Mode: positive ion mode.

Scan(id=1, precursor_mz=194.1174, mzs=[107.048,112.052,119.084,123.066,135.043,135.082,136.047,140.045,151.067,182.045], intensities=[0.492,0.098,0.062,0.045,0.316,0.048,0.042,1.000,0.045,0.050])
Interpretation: Ion formula C11H16NO2+; adduct and structure open. Some main peaks are unassigned, so the spectrum may be mixed. tR 0.9 min.

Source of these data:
Study organism: Homo sapiens
Acquired on: maXis
Study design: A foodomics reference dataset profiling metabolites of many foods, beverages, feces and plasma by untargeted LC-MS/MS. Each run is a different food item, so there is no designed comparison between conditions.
Extract: ethanol
Method: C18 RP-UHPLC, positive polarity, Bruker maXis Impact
Dataset: CIAO C18-LC-MS/MS Positive Polarity
Accession: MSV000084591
